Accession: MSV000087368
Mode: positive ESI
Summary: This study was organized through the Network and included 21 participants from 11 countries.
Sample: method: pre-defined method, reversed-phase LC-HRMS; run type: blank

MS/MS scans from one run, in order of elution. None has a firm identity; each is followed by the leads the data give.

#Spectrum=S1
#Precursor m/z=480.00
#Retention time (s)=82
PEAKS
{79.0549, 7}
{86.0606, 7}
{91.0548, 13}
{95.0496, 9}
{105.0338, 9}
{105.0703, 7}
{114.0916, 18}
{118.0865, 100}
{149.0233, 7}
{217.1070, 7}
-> Small ions: 118.0865 C5H12NO2+, 114.0916 C6H12NO+, 105.0703 C8H9+, 95.0496 C6H7O+.

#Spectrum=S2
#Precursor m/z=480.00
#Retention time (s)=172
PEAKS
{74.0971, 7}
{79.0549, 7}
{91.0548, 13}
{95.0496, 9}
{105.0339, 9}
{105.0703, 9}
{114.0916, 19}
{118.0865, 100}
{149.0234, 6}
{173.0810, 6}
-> Small ions: 173.0810 C8H13O4+, 118.0865 C5H12NO2+, 114.0916 C6H12NO+, 105.0703 C8H9+, 95.0496 C6H7O+.

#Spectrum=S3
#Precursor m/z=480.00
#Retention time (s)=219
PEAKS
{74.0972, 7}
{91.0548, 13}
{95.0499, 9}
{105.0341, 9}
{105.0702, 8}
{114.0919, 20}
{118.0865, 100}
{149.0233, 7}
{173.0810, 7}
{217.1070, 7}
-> Small ions: 173.0810 C8H13O4+, 118.0865 C5H12NO2+, 114.0919 C6H12NO+, 105.0702 C8H9+.

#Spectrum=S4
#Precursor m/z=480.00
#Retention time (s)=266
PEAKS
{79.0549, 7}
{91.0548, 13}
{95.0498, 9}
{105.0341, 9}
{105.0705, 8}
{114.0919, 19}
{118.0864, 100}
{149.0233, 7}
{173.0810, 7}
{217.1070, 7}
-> Small ions: 173.0810 C8H13O4+, 118.0864 C5H12NO2+, 114.0919 C6H12NO+.

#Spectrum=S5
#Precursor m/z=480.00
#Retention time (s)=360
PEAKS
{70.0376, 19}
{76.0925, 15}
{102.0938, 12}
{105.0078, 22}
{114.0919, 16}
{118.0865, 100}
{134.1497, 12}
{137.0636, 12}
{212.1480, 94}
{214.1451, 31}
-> Small ions: 118.0865 C5H12NO2+, 114.0919 C6H12NO+.

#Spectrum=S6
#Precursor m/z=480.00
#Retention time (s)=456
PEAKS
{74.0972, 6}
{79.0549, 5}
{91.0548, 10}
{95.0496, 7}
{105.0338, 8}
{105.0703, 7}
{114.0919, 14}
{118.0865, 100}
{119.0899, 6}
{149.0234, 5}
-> Small ions: 118.0865 C5H12NO2+, 105.0703 C8H9+, 95.0496 C6H7O+.

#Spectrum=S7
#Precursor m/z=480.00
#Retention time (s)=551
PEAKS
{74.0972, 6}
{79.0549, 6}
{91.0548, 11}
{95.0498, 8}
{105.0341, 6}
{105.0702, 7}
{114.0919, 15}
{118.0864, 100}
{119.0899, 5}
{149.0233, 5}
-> Small ions: 118.0864 C5H12NO2+, 114.0919 C6H12NO+, 105.0702 C8H9+.

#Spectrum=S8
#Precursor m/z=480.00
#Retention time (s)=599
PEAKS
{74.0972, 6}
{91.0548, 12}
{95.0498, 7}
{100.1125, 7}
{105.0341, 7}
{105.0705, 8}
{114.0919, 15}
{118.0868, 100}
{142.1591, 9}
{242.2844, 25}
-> Small ions: 142.1591 C9H20N+, 118.0868 C5H12NO2+, 114.0919 C6H12NO+, 100.1125 C6H14N+.

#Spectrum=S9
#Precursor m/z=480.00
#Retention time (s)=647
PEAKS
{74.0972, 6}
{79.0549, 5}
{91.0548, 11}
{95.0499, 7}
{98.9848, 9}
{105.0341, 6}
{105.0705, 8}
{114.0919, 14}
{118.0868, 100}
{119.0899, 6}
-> Small ions: 118.0868 C5H12NO2+, 114.0919 C6H12NO+.

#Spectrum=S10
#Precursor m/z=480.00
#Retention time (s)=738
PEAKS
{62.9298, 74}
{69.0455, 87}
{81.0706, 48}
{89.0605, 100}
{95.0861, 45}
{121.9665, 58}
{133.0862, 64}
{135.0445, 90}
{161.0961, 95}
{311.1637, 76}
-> Small ions: 133.0862 C6H13O3+. Often a marker: 133.0862 (polyethylene glycol unit); isomers are possible.

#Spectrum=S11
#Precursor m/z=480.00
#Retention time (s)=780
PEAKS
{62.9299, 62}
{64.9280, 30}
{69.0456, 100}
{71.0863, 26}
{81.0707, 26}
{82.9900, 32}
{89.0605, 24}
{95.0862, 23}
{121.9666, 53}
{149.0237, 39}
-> No annotation.
